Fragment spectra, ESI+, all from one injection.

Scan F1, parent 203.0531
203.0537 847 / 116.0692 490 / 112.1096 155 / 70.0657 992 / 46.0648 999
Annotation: Formula: undetermined. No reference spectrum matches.

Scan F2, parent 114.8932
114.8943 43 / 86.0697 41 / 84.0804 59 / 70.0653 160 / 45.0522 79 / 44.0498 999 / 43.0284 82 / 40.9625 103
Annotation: Formula: undetermined. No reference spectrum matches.

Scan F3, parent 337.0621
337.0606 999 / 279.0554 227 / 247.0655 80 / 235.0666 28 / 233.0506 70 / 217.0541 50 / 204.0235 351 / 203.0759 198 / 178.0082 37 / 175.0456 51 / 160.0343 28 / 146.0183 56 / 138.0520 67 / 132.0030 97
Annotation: Ranked ion formulas (unconfirmed): C9H13N4O10+, score 0.14. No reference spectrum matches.

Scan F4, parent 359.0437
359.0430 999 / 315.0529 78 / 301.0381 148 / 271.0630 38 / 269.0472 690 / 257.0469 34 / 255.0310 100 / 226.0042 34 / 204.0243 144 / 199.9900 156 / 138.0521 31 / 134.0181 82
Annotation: Precursor loses CO2 to 315.0529. Ranked ion formulas (unconfirmed): C15H11N4O5S+, score 0.23. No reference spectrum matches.

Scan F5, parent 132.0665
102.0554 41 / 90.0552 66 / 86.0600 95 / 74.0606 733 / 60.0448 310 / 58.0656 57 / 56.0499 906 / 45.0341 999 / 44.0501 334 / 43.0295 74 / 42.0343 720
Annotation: Small ions: 90.0552 C3H8NO2+, 86.0600 C4H8NO+, 74.0606 C3H8NO+, 60.0448 C2H6NO+, 58.0656 C3H8N+, 56.0499 C3H6N+, 45.0341 C2H5O+, 44.0501 C2H6N+, 42.0343 C2H4N+. Formula: undetermined. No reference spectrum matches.

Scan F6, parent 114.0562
86.0604 199 "C4H8NO+ (loss of CO)" / 59.0135 148 "C2H3O2+ (loss of C3H5N)" / 58.0294 135 "C2H4NO+ (loss of C3H4O)" / 56.0502 999 "C3H6N+ (loss of C2H2O2)" / 44.0503 123 "C2H6N+ (loss of C3H2O2)" / 41.0391 53 "C3H5+ (loss of C2H3NO2)"
Annotation: Ion C5H8NO2+, likely [M+H]+ of C5H7NO2; structure open. Confidence 0.87.
Ranked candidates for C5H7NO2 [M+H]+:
- N-Methylsuccinimide, CN1C(=O)CCC1=O (0.34)
- 2-ethylidene-1,3-oxazolidin-4-one, CC=C1NC(=O)CO1 (0.03)
- other (0.63)

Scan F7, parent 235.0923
189.0884 62 / 160.0603 184 "C6H10NO4+ (piece *CCN(CC(=O)O)CC(=O)O)" / 143.0806 55 "C6H11N2O2+ (loss of C2H4O4)" / 132.0656 534 "C5H10NO3+" / 114.0547 66 "C5H8NO2+" / 102.0551 999 "C4H8NO2+ (piece *CCNCC(=O)O)" / 88.0386 56 "C3H6NO2+" / 86.0611 124 / 74.0604 43 "C3H8NO+" / 58.0647 41 "C3H8N+" / 56.0499 670 "C3H6N+"
Annotation: Likely Ethylenediaminetriacetic acid, O=C(O)CNCCN(CC(=O)O)CC(=O)O (C8H14N2O6, [M+H]+). Class: Carboxylic acids and derivatives. Confidence 0.70.
Ranked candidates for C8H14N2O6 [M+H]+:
- Ethylenediaminetriacetic acid, O=C(O)CNCCN(CC(=O)O)CC(=O)O (0.70)
- other (0.30)

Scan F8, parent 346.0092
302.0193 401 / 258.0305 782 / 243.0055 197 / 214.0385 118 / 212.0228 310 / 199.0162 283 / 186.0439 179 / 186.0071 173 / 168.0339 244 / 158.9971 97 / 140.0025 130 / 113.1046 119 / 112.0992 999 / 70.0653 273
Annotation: Precursor loses CO2 to 302.0193. Small ions: 70.0653 C4H8N+. Formula: undetermined. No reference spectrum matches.

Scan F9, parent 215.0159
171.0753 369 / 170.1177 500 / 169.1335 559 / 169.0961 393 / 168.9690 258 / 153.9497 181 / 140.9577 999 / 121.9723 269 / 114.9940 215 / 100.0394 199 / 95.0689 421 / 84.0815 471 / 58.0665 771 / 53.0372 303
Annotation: Formula: undetermined. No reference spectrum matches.

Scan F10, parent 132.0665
132.0645 48 "C5H10NO3+ (precursor)" / 90.9033 211 / 74.0606 600 "C3H8NO+ (loss of C2H2O2)" / 67.9352 217 / 60.0446 239 "C2H6NO+ (loss of C3H4O2)" / 58.0647 60 "C3H8N+ (loss of C2H2O3)" / 56.0499 757 "C3H6N+ (loss of C2H4O3)" / 45.0341 999 "C2H5O+ (loss of C3H5NO2)" / 44.0501 78 "C2H6N+ (loss of C3H4O3)" / 42.0342 622 "C2H4N+ (loss of C3H6O3)"
Annotation: Ion C5H10NO3+, likely [M+H]+ of C5H9NO3; structure open. Confidence 0.89.
Ranked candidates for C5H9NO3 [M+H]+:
- 3-(2-hydroxyethyl)-1,3-oxazolidin-5-one, O=C1CN(CCO)CO1 (0.11)
- 2-(1,3-oxazolidin-3-yl)acetic acid, O=C(O)CN1CCOC1 (0.10)
- other (0.79)

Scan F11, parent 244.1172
244.1156 272 "C11H18NO5+ (precursor)" / 198.1115 713 "C10H16NO3+ (loss of CH2O2)" / 168.0961 219 / 154.0843 352 / 152.1072 175 "C9H14NO+ (loss of C2H4O4)" / 150.0922 626 / 143.0579 299 / 138.0536 230 / 126.0904 208 "C7H12NO+" / 125.0926 180 / 112.0405 999 / 97.0291 483 "C5H5O2+" / 57.0570 233 / 55.0537 246 "C4H7+"
Annotation: Ion formula C11H18NO5+; adduct and structure open. Confidence 0.98.

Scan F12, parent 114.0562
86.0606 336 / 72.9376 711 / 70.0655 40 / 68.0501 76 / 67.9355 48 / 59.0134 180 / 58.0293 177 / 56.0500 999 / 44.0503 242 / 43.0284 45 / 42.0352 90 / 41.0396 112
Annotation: Precursor loses CO to 86.0606. Small ions: 86.0606 C4H8NO+, 68.0501 C4H6N+, 59.0134 C2H3O2+, 58.0293 C2H4NO+, 56.0500 C3H6N+, 44.0503 C2H6N+. Formula: undetermined. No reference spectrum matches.

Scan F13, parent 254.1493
254.1493 328 "C12H20N3O3+ (precursor)" / 209.1286 69 "C11H17N2O2+ (loss of CH3NO)" / 208.1443 999 "C11H18N3O+ (loss of CH2O2)" / 190.1315 81 / 156.0763 280 "C6H10N3O2+ (loss of C6H10O)" / 112.0864 43 "C5H10N3+" / 110.0714 655 "C5H8N3+" / 95.0603 208 "C5H7N2+" / 83.0610 107 "C4H7N2+" / 43.0184 130 "C2H3O+"
Annotation: [M+H]+ of C12H19N3O3; probably 2-(hexanoylamino)-3-(1H-imidazol-5-yl)propanoic acid, CCCCCC(=O)NC(Cc1cnc[nH]1)C(=O)O or a near isomer. Confidence 0.76.

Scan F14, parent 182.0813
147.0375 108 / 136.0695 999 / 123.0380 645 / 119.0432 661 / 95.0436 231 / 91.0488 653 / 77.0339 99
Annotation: Ion formula C9H12NO3+; adduct and structure open. Much of the strong signal is not assigned to this ion.

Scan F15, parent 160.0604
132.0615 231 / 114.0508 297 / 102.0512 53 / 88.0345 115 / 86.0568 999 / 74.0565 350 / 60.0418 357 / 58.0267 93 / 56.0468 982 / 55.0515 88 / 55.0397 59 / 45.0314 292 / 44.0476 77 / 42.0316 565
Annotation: Ion formula probably C6H10NO4+. This spectrum alone may not be enough to confirm it.

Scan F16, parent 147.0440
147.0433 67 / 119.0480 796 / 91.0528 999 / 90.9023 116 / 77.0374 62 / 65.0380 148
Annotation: Ion formula C9H7O2+; adduct and structure open.

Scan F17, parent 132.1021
90.9016 53 / 86.0955 999 "C5H12N+ (loss of CH2O2)" / 69.0691 243 "C5H9+ (loss of CH5NO2)" / 45.0331 51 "C2H5O+ (loss of C4H9NO)" / 44.0493 876 "C2H6N+ (loss of C4H8O2)" / 43.0540 488 "C3H7+ (loss of C3H7NO2)" / 41.0381 143 "C3H5+ (loss of C3H9NO2)"
Annotation: Tentatively Isoleucine, CCC(C)C(N)C(=O)O or a related isomer (C6H13NO2, [M+H]+). Confidence 0.66.
Ranked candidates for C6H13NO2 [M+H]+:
- Isoleucine, CCC(C)C(N)C(=O)O (0.66)
- Leucine, CC(C)CC(N)C(=O)O (0.16)
- other (0.18)

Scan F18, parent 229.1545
229.1533 999 "C11H21N2O3+ (precursor)" / 170.0785 27 / 142.0851 540 "C7H12NO2+ (loss of C4H9NO)" / 124.0755 53 "C7H10NO+" / 114.0922 22 / 114.0539 25 "C5H8NO2+" / 70.0647 387 "C4H8N+" / 68.0492 28 "C4H6N+" / 60.0808 190 "C3H10N+" / 59.0729 25 / 58.0651 101 "C3H8N+"
Annotation: [M]+ of C11H21N2O3; best candidate, uncertain: Tmap, CC(C(=O)N1CCCC1C(=O)[O-])[N+](C)(C)C. Confidence 0.70.
Ranked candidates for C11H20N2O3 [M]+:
- Tmap, CC(C(=O)N1CCCC1C(=O)[O-])[N+](C)(C)C (0.70)
- other (0.30)

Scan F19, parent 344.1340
326.1227 999 "C15H20NO7+ (loss of H2O)" / 308.1109 933 "C15H18NO6+ (loss of 2 H2O)" / 298.1278 93 "C14H20NO6+ (loss of CH2O2)" / 280.1165 807 "C14H18NO5+ (loss of CH2O2 + H2O)" / 194.0796 167 "C10H12NO3+" / 182.0801 545 "C9H12NO3+" / 165.0540 392 "C9H9O3+" / 161.0679 147 / 148.0746 213 "C9H10NO+" / 147.0441 109 "C9H7O2+" / 144.0653 126 "C6H10NO3+" / 143.0579 108 / 136.0745 399 "C8H10NO+" / 127.0380 145 "C6H7O3+"
Annotation: [M+H]+ of C15H21NO8; probably N-Fructosyl tyrosine, O=C(O)C(Cc1ccc(O)cc1)NCC1(O)OC(CO)C(O)C1O or a near isomer. Class: Carboxylic acids and derivatives. Confidence 0.82.
Ranked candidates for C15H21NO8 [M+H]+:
- N-(1-deoxy-fructopyranos-1-yl)-tyrosine betaine, O=C(O)C(Cc1ccc(O)cc1)NCC1(O)OCC(O)C(O)C1O (0.18)
- N-Fructosyl tyrosine, O=C(O)C(Cc1ccc(O)cc1)NCC1(O)OC(CO)C(O)C1O (0.17)
- O=C(O)C(Cc1ccc(O)cc1)NCC(=O)C(O)C(O)C(O)CO (0.03)
- other (0.62)

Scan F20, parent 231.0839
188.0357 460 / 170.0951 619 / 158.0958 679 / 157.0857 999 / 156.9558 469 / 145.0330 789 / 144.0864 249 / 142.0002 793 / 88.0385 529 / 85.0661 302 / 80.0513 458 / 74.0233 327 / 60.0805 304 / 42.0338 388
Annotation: Small ions: 88.0385 C3H6NO2+, 74.0233 C2H4NO2+, 60.0805 C3H10N+, 42.0338 C2H4N+. Formula: undetermined. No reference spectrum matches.

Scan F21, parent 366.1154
366.1136 999 "C15H21NNaO8+ (precursor)" / 348.1080 130 / 330.0961 122 / 322.1199 95 / 304.1160 94 "C14H19NNaO5+ (loss of CH2O3)" / 286.1031 207 "C14H17NNaO4+ (loss of CH4O4)" / 268.0920 102 / 256.0269 67 / 246.0725 575 "C11H13NNaO4+" / 216.9798 84 / 204.0633 201 "C9H11NNaO3+" / 202.0724 108 / 201.0590 106 "C5H13O8+" / 143.0301 323 "C4H8NaO4+"
Annotation: Ion formula probably C15H21NNaO8+. Confidence 0.80.

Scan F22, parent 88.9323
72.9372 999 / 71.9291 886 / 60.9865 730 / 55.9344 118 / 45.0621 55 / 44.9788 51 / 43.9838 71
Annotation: Likely inorganic or metal-containing ion. Confidence 0.80.

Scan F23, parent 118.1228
118.1228 112 "C6H16NO+ (precursor)" / 100.1118 289 "C6H14N+ (loss of H2O)" / 74.0968 60 "C4H12N+ (loss of C2H4O)" / 72.9372 43 / 72.0808 365 "C4H10N+ (loss of C2H6O)" / 59.0734 999 / 58.0654 914 "C3H8N+ (loss of C3H8O)" / 45.0339 174 "C2H5O+ (loss of C4H11N)" / 44.0505 397
Annotation: Likely N,N-Diethylethanolamine, CCN(CC)CCO (C6H15NO, [M+H]+). Confidence 0.80.
Ranked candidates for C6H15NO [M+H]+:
- N,N-Diethylethanolamine, CCN(CC)CCO (0.80)
- other (0.20)

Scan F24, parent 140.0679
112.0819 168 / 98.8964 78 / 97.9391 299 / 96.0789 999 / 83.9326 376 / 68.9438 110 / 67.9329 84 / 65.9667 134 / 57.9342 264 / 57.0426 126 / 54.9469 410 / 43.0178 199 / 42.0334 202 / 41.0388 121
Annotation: Precursor loses CO2 to 96.0789. Small ions: 43.0178 C2H3O+, 42.0334 C2H4N+, 41.0388 C3H5+. Formula: undetermined. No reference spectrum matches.

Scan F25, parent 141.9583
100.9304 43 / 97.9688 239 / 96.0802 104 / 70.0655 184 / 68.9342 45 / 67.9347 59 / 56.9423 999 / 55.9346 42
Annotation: Likely inorganic or metal-containing ion. Confidence 0.80.

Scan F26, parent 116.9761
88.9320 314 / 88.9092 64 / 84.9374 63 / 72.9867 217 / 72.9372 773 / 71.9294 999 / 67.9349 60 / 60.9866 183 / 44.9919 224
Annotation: Likely inorganic or metal-containing ion. Confidence 0.80.

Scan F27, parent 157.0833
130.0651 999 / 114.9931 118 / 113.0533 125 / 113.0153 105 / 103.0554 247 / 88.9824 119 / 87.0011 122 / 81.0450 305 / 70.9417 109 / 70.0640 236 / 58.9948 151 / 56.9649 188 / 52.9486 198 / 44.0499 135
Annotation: Small ions: 81.0450 C4H5N2+. Formula: undetermined. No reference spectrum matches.

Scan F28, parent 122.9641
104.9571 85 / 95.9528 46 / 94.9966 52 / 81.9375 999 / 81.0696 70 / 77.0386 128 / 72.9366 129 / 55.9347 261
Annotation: Likely inorganic or metal-containing ion. Confidence 0.80.

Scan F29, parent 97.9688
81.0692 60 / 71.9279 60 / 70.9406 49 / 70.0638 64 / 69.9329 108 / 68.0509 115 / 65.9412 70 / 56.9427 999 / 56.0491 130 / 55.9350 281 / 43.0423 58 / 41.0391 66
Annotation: Likely inorganic or metal-containing ion. Confidence 0.80.

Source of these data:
Source: Homo sapiens
Instrument: 6545 Q-TOF LC/MS
Project: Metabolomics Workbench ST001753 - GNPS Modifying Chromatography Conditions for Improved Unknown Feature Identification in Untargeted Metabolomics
Tags: GNPS
